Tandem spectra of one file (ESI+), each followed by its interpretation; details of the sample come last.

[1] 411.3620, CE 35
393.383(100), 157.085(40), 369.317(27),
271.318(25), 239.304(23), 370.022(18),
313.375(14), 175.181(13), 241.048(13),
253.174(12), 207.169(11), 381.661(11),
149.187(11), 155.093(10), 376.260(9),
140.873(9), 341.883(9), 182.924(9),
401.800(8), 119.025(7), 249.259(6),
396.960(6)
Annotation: Losses from the precursor: C3H6 to 369.317. Retention time: 29.7 min.

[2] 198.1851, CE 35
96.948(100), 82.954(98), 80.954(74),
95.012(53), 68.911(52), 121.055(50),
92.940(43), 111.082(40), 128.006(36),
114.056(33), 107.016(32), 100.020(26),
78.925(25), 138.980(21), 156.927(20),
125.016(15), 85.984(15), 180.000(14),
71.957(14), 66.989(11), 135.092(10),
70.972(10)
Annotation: Ion formula probably C12H24NO+. Much of the strong signal is not assigned to this ion. Retention time: 29.8 min.

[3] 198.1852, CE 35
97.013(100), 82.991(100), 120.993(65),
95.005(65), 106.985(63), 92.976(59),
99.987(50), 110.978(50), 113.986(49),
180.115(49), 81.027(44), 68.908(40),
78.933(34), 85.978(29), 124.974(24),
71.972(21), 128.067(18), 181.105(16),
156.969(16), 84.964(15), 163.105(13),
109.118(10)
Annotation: Ion formula probably C12H24NO+. Much of the strong signal is not assigned to this ion. Retention time: 29.8 min.

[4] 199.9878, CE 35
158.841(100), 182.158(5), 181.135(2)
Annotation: Likely inorganic or metal-containing ion. (p = 0.65). Retention time: 30.0 min.

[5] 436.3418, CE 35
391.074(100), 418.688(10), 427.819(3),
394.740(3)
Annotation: Ion formula probably C26H46NO4+. Much of the strong signal is not assigned to this ion. Retention time: 30.0 min.

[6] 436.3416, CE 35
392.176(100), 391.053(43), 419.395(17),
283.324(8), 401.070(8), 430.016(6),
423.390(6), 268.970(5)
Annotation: Ion formula probably C26H46NO4+. Much of the strong signal is not assigned to this ion. Retention time: 30.1 min.

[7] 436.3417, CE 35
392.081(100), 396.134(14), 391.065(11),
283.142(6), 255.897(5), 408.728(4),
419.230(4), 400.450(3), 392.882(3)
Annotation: Ion formula probably C26H46NO4+. Much of the strong signal is not assigned to this ion. Retention time: 30.2 min.

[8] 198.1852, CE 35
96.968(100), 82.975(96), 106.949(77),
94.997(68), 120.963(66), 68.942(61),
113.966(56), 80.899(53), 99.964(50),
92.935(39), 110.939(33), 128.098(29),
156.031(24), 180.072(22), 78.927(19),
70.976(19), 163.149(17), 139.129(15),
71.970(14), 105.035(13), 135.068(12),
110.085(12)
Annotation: Ion formula probably C12H24NO+. Much of the strong signal is not assigned to this ion. Retention time: 30.3 min.

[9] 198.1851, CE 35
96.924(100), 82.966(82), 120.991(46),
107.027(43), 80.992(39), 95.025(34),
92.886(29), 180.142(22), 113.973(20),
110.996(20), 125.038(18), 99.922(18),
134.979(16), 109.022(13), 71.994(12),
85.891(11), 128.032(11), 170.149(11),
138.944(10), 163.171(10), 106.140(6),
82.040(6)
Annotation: Ion formula probably C12H24NO+. Much of the strong signal is not assigned to this ion. Retention time: 30.3 min.

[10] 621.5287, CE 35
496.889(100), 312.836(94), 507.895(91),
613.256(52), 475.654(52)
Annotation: Likely inorganic or metal-containing ion. (p = 0.65). Retention time: 30.5 min.

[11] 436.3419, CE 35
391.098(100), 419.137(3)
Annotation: Ion formula probably C26H46NO4+. Much of the strong signal is not assigned to this ion. Retention time: 30.5 min.

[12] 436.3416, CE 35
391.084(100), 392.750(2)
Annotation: Ion formula probably C26H46NO4+. Much of the strong signal is not assigned to this ion. Retention time: 30.6 min.

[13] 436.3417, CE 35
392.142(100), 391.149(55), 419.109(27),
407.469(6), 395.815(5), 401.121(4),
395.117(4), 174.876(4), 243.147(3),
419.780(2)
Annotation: Ion formula probably C26H46NO4+. Much of the strong signal is not assigned to this ion. Retention time: 30.6 min.

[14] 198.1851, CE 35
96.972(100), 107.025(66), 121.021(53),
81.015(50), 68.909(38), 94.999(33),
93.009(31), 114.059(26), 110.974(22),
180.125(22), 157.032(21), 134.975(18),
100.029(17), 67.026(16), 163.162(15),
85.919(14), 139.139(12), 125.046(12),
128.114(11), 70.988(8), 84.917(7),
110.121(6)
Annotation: Ion formula probably C12H24NO+. Much of the strong signal is not assigned to this ion. Retention time: 30.7 min.

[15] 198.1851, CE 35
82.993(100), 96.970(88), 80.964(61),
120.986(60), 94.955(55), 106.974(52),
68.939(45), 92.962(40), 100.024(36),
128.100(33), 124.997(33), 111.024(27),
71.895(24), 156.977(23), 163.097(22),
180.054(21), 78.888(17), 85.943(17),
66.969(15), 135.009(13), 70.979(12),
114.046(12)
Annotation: Ion formula probably C12H24NO+. Much of the strong signal is not assigned to this ion. Retention time: 30.8 min.

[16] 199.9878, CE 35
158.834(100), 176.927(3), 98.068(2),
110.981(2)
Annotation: Likely inorganic or metal-containing ion. (p = 0.65). Retention time: 30.9 min.

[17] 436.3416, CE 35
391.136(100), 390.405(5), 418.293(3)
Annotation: Ion formula probably C26H46NO4+. Much of the strong signal is not assigned to this ion. Retention time: 31.1 min.

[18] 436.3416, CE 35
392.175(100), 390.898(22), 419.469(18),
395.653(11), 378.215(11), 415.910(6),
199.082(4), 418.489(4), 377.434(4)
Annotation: Ion formula probably C26H46NO4+. Much of the strong signal is not assigned to this ion. Retention time: 31.1 min.

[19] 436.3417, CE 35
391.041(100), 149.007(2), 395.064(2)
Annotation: Ion formula probably C26H46NO4+. Much of the strong signal is not assigned to this ion. Retention time: 31.1 min.

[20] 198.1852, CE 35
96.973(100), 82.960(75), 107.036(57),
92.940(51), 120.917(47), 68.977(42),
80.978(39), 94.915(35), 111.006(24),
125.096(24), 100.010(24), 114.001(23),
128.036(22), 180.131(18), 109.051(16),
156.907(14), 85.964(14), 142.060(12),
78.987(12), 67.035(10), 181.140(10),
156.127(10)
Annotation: Ion formula probably C12H24NO+. Much of the strong signal is not assigned to this ion. Retention time: 31.2 min.

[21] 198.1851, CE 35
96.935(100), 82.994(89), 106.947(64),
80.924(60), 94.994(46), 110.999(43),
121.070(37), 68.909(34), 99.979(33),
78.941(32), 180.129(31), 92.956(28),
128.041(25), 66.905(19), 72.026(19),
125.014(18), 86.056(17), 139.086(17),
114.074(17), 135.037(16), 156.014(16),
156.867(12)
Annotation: Ion formula probably C12H24NO+. Much of the strong signal is not assigned to this ion. Retention time: 31.3 min.

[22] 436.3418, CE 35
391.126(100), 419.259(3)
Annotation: Ion formula probably C26H46NO4+. Much of the strong signal is not assigned to this ion. Retention time: 31.5 min.

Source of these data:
MS platform: LTQ-FT (Thermo Fisher Scientific)
Sample metadata: blank injection
Data set: LC-MS analysis of parsley
Accession: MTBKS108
